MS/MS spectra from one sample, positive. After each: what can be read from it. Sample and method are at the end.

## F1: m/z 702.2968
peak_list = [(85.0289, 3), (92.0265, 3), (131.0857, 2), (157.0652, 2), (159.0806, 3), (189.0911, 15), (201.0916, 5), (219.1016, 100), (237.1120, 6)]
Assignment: [M+NH4]+ of C32H44O16; a weak lead is COc1cc(C2c3cc(O)c(OC)cc3CC(CO)C2COC2OC(CO)C(O)C(O)C2OC2OC(CO)C(O)C(O)C2O)ccc1O or something close to it.
Ranked candidates for C32H44O16 [M+NH4]+: 13% COc1cc(C2c3cc(O)c(OC)cc3CC(CO)C2COC2OC(CO)C(O)C(O)C2OC2OC(CO)C(O)C(O)C2O)ccc1O; 8% Clemastanin B, COc1cc(CC2COC(c3ccc(OC4OC(CO)C(O)C(O)C4O)c(OC)c3)C2CO)ccc1OC1OC(CO)C(O)C(O)C1O; 79% not listed
Peak formulas, by exact mass: 189.0911 C12H13O2+; 201.0916 C13H13O2+; 219.1016 C13H15O3+; 237.1120 C13H17O4+

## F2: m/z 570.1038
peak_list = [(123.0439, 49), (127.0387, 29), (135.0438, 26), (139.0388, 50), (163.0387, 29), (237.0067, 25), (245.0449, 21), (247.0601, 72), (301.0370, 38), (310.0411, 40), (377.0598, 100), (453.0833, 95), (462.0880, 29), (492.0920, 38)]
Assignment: By mass alone: 139.0388 C7H7O3+, 127.0387 C6H7O3+, 123.0439 C7H7O2+. Formula: undetermined. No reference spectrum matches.

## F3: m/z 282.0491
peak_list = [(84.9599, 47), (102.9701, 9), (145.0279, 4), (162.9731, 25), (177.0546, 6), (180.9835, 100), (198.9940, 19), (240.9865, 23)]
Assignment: Reads as inorganic or metal-containing ion.

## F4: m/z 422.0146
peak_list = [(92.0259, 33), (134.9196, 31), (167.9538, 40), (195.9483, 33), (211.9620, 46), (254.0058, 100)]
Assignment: Reads as inorganic or metal-containing ion.

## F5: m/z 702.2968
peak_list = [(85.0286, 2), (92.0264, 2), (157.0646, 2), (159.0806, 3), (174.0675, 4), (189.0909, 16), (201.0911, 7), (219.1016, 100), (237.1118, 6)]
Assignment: [M+NH4]+ of C32H44O16; a weak lead is COc1cc(C2c3cc(O)c(OC)cc3CC(CO)C2COC2OC(CO)C(O)C(O)C2OC2OC(CO)C(O)C(O)C2O)ccc1O or something close to it. Class: Lignan glycosides.
Ranked candidates for C32H44O16 [M+NH4]+: 13% COc1cc(C2c3cc(O)c(OC)cc3CC(CO)C2COC2OC(CO)C(O)C(O)C2OC2OC(CO)C(O)C(O)C2O)ccc1O; 8% Clemastanin B, COc1cc(CC2COC(c3ccc(OC4OC(CO)C(O)C(O)C4O)c(OC)c3)C2CO)ccc1OC1OC(CO)C(O)C(O)C1O; 79% not listed
Peak formulas, by exact mass: 189.0909 C12H13O2+; 201.0911 C13H13O2+; 219.1016 C13H15O3+; 237.1118 C13H17O4+

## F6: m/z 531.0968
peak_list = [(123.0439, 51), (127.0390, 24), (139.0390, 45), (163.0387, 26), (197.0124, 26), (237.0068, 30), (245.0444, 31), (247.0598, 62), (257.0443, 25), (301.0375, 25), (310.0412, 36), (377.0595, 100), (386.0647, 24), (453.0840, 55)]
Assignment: By mass alone: 139.0390 C7H7O3+, 127.0390 C6H7O3+, 123.0439 C7H7O2+. Formula: undetermined. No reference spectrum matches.

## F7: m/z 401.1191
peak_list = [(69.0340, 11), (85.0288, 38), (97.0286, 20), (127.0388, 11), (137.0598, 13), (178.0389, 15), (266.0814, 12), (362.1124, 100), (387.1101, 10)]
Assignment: By mass alone: 137.0598 C8H9O2+, 127.0388 C6H7O3+, 97.0286 C5H5O2+, 85.0288 C4H5O2+, 69.0340 C4H5O+. Formula: undetermined. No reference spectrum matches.

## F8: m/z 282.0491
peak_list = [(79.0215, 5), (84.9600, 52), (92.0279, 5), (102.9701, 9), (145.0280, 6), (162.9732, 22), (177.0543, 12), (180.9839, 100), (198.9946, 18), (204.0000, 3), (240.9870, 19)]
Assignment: Reads as inorganic or metal-containing ion.

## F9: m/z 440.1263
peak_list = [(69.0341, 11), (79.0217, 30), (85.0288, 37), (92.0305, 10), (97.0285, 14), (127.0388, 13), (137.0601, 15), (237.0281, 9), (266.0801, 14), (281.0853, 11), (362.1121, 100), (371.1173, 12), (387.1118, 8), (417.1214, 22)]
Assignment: By mass alone: 137.0601 C8H9O2+, 127.0388 C6H7O3+, 97.0285 C5H5O2+, 85.0288 C4H5O2+. Formula: undetermined. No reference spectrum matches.

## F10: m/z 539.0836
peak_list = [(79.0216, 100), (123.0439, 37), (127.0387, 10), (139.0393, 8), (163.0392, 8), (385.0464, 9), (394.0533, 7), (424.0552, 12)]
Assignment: By mass alone: 139.0393 C7H7O3+, 127.0387 C6H7O3+, 123.0439 C7H7O2+. Formula: undetermined. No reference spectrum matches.

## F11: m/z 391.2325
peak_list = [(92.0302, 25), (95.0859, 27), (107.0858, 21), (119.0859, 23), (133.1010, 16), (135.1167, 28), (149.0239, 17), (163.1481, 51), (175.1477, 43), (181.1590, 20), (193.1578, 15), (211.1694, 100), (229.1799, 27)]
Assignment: Ion C19H35O8+, likely [M+H]+ of C19H34O8; structure open.
Ranked candidates for C19H34O8 [M+H]+: 16% CC(O)CCC1C2(C)COC1(C)CC(OC1OC(CO)C(O)C(O)C1O)C2; 10% CC(CCC12OC1(C)CC(O)CC2(C)C)OC1OC(CO)C(O)C(O)C1O; 7% CC1CCC2(O1)C(C)(C)CC(OC1OC(CO)C(O)C(O)C1O)CC2(C)O; 67% not listed
Peak formulas, by exact mass: 95.0859 C7H11+; 107.0858 C8H11+; 119.0859 C9H11+; 133.1010 C10H13+; 135.1167 C10H15+; 149.0239 C8H5O3+; 163.1481 C12H19+; 175.1477 C13H19+; 181.1590 C12H21O+; 193.1578 C13H21O+; 211.1694 C13H23O2+; 229.1799 C13H25O3+

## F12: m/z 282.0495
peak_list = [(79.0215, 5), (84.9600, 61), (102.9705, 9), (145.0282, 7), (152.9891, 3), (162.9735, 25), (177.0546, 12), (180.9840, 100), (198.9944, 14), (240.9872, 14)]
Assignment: Reads as inorganic or metal-containing ion.

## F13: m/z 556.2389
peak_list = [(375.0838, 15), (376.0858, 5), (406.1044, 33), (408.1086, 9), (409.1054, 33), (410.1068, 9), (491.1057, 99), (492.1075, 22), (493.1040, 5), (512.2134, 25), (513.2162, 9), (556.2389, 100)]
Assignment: Composition C26H38NO12+; not identified further. This scan alone may not settle the call. Some main peaks are unassigned, so the spectrum may be mixed.

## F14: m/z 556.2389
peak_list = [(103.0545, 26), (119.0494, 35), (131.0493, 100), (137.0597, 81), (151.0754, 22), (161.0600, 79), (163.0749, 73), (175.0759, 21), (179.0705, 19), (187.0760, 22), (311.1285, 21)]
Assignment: [M+NH4]+ of C26H34O12; a weak lead is COc1cc(C(OC2OC(CO)C(O)C(O)C2O)C(CO)Oc2ccc(C=CCO)cc2OC)ccc1O or something close to it.
Ranked candidates for C26H34O12 [M+NH4]+: 30% Citrusin A, COc1cc(C=CCO)ccc1OC(CO)C(O)c1ccc(OC2OC(CO)C(O)C(O)C2O)c(OC)c1; 13% COc1ccc(C(OC2OC(CO)C(O)C(O)C2O)C(CO)Oc2ccc(C=CCO)cc2OC)cc1O; 11% COc1cc(C(OC2OC(CO)C(O)C(O)C2O)C(CO)Oc2ccc(C=CCO)cc2OC)ccc1O; 7% COc1cc(C(O)C(CO)Oc2ccc(C=CCOC3OC(CO)C(O)C(O)C3O)cc2OC)ccc1O; 7% COc1cc(C(O)C(COC2OC(CO)C(O)C(O)C2O)Oc2ccc(C=CCO)cc2OC)ccc1O; 32% not listed
Peak formulas, by exact mass: 103.0545 C8H7+; 119.0494 C8H7O+; 131.0493 C9H7O+; 137.0597 C8H9O2+; 151.0754 C9H11O2+; 161.0600 C10H9O2+; 163.0749 C10H11O2+; 175.0759 C11H11O2+; 179.0705 C10H11O3+; 187.0760 C12H11O2+

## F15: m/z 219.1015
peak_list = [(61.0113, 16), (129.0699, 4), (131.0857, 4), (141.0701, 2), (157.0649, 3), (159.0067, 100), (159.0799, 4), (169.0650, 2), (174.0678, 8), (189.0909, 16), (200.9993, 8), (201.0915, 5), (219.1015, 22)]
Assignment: Best ion formula, uncertain: C13H15O3+. Some main peaks are unassigned, so the spectrum may be mixed.

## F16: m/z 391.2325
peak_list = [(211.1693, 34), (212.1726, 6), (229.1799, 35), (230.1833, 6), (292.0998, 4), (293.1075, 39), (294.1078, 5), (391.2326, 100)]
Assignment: Ion C19H35O8+, likely [M+H]+ of C19H34O8; structure open. This scan alone may not settle the call.
Ranked candidates for C19H34O8 [M+H]+: 13% CC(O)CCC1C2(C)COC1(C)CC(OC1OC(CO)C(O)C(O)C1O)C2; 8% CC(CCC12OC1(C)CC(O)CC2(C)C)OC1OC(CO)C(O)C(O)C1O; 6% CC1CCC2(O1)C(C)(C)CC(OC1OC(CO)C(O)C(O)C1O)CC2(C)O; 73% not listed
Peak formulas, by exact mass: 211.1693 C13H23O2+; 229.1799 C13H25O3+; 391.2326 precursor

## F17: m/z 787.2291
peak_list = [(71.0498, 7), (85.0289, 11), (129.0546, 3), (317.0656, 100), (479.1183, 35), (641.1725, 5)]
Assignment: [M+H]+ of C34H42O21; a weak lead is COc1cc(-c2oc3cc(OC4OC(COC5OC(C)C(O)C(O)C5O)C(O)C(O)C4O)cc(O)c3c(=O)c2OC2OC(CO)C(O)C(O)C2O)ccc1O or something close to it.
Ranked candidates for C34H42O21 [M+H]+: 12% COc1cc(-c2oc3cc(OC4OC(CO)C(O)C(O)C4O)cc(O)c3c(=O)c2OC2OC(COC3OC(C)C(O)C(O)C3O)C(O)C(O)C2O)ccc1O; 6% COc1cc(-c2oc3cc(OC4OC(CO)C(O)C(O)C4O)cc(O)c3c(=O)c2OC2OC(CO)C(O)C(O)C2OC2OC(C)C(O)C(O)C2O)ccc1O; 5% COc1cc(-c2oc3cc(OC4OC(COC5OC(C)C(O)C(O)C5O)C(O)C(O)C4O)cc(O)c3c(=O)c2OC2OC(CO)C(O)C(O)C2O)ccc1O; 5% COc1ccc(-c2oc3cc(OC4OC(CO)C(O)C(O)C4O)cc(O)c3c(=O)c2OC2OC(COC3OC(C)C(O)C(O)C3O)C(O)C(O)C2O)cc1O; 72% not listed
Peak formulas, by exact mass: 71.0498 C4H7O+; 85.0289 C4H5O2+; 317.0656 C16H13O7+; 479.1183 C22H23O12+; 641.1725 C28H33O17+

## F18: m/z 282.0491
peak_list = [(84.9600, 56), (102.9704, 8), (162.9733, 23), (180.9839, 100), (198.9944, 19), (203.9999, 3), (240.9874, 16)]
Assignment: Reads as inorganic or metal-containing ion.

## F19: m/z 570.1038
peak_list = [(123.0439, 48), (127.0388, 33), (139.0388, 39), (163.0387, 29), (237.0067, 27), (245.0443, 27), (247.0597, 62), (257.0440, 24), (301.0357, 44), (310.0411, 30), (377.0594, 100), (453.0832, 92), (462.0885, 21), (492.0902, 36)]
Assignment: By mass alone: 139.0388 C7H7O3+, 127.0388 C6H7O3+, 123.0439 C7H7O2+. Formula: undetermined. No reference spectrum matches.

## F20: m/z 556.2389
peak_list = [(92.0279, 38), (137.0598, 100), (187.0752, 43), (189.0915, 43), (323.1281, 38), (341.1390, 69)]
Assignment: Ion C26H38NO12+, likely [M+NH4]+ of C26H34O12; structure open.
Ranked candidates for C26H34O12 [M+NH4]+: 14% olivil 4-O-glucopyranoside, COc1cc(CC2(O)COC(c3ccc(OC4OC(CO)C(O)C(O)C4O)c(OC)c3)C2CO)ccc1O; 8% COc1cc2c(cc1O)CC(O)(CO)C(CO)C2c1ccc(OC2OC(CO)C(O)C(O)C2O)c(OC)c1; 6% Olivil 4'-O-glucoside, COc1cc(C2OCC(O)(Cc3ccc(OC4OC(CO)C(O)C(O)C4O)c(OC)c3)C2CO)ccc1O; 4% COc1cc(C2OCC(Cc3ccc(OC4OC(CO)C(O)C(O)C4O)c(OC)c3)C2(O)CO)ccc1O; 3% Cycloolivil glucoside, COc1cc2c(cc1O)C(c1ccc(OC3OC(CO)C(O)C(O)C3O)c(OC)c1)C(CO)C(O)(CO)C2; 65% not listed
Peak formulas, by exact mass: 137.0598 C8H9O2+; 187.0752 C12H11O2+; 189.0915 C12H13O2+

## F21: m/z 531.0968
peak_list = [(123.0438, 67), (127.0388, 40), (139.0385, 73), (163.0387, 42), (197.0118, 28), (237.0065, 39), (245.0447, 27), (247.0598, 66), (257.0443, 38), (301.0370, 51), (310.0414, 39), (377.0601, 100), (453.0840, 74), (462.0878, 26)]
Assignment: By mass alone: 139.0385 C7H7O3+, 127.0388 C6H7O3+, 123.0438 C7H7O2+. Tentative formulas, best first: C26H19N4O7S+ (100% of fragment height). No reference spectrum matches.

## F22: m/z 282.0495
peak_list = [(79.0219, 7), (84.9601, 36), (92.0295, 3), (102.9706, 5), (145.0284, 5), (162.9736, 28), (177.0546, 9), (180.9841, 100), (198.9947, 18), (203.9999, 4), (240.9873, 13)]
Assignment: Reads as inorganic or metal-containing ion.

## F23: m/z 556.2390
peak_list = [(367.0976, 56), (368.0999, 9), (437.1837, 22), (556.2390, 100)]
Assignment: Composition C26H38NO12+; not identified further. This scan alone may not settle the call.

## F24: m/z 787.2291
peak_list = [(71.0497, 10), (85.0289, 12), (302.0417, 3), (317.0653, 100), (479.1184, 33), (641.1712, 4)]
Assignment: [M+H]+ of C34H42O21; a weak lead is COc1cc(-c2oc3cc(OC4OC(COC5OC(C)C(O)C(O)C5O)C(O)C(O)C4O)cc(O)c3c(=O)c2OC2OC(CO)C(O)C(O)C2O)ccc1O or something close to it.
Ranked candidates for C34H42O21 [M+H]+: 12% COc1cc(-c2oc3cc(OC4OC(CO)C(O)C(O)C4O)cc(O)c3c(=O)c2OC2OC(COC3OC(C)C(O)C(O)C3O)C(O)C(O)C2O)ccc1O; 6% COc1cc(-c2oc3cc(OC4OC(CO)C(O)C(O)C4O)cc(O)c3c(=O)c2OC2OC(CO)C(O)C(O)C2OC2OC(C)C(O)C(O)C2O)ccc1O; 5% COc1cc(-c2oc3cc(OC4OC(COC5OC(C)C(O)C(O)C5O)C(O)C(O)C4O)cc(O)c3c(=O)c2OC2OC(CO)C(O)C(O)C2O)ccc1O; 5% COc1ccc(-c2oc3cc(OC4OC(CO)C(O)C(O)C4O)cc(O)c3c(=O)c2OC2OC(COC3OC(C)C(O)C(O)C3O)C(O)C(O)C2O)cc1O; 72% not listed
Peak formulas, by exact mass: 71.0497 C4H7O+; 85.0289 C4H5O2+; 317.0653 C16H13O7+; 479.1184 C22H23O12+; 641.1712 C28H33O17+

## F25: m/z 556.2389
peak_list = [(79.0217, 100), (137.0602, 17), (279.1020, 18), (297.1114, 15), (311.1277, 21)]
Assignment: Composition C26H38NO12+; not identified further. This scan alone may not settle the call. Some main peaks are unassigned, so the spectrum may be mixed.

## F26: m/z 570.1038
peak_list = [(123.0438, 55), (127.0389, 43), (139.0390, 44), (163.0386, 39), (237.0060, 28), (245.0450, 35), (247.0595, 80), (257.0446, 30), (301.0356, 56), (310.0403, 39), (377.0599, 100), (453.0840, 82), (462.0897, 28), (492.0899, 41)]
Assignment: By mass alone: 139.0390 C7H7O3+, 127.0389 C6H7O3+, 123.0438 C7H7O2+. Formula: undetermined. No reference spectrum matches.

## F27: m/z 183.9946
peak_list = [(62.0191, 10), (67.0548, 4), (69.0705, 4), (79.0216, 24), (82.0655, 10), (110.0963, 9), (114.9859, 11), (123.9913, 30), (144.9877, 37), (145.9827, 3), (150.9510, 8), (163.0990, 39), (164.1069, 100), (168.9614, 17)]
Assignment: Formula: undetermined. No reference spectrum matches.

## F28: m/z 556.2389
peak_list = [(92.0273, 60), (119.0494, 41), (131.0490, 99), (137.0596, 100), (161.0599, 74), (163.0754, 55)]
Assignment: Ion C26H38NO12+, likely [M+NH4]+ of C26H34O12; structure open.
Ranked candidates for C26H34O12 [M+NH4]+: 20% Citrusin A, COc1cc(C=CCO)ccc1OC(CO)C(O)c1ccc(OC2OC(CO)C(O)C(O)C2O)c(OC)c1; 7% CC=C1C(OC2OC(CO)C(O)C(C)C2O)OC=C(C(=O)OC)C1CC(=O)OCCc1ccc(O)c(O)c1; 6% CC=C1C(OC2OC(CC)C(O)C(O)C2O)OC=C(C(=O)OC)C1CC(=O)OCCc1ccc(O)c(O)c1; 4% COc1ccc(C=CCO)cc1OC(CO)C(O)c1ccc(OC2OC(CO)C(O)C(O)C2O)c(OC)c1; 63% not listed
Peak formulas, by exact mass: 119.0494 C8H7O+; 131.0490 C9H7O+; 137.0596 C8H9O2+; 161.0599 C10H9O2+; 163.0754 C10H11O2+

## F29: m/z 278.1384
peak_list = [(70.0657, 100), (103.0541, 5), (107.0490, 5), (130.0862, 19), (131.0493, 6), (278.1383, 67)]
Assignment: Ion C15H20NO4+, likely [M+H]+ of C15H19NO4; structure open.
Peak formulas, by exact mass: 70.0657 C4H8N+; 103.0541 C8H7+; 107.0490 C7H7O+; 130.0862 C6H12NO2+; 131.0493 C9H7O+; 278.1383 precursor
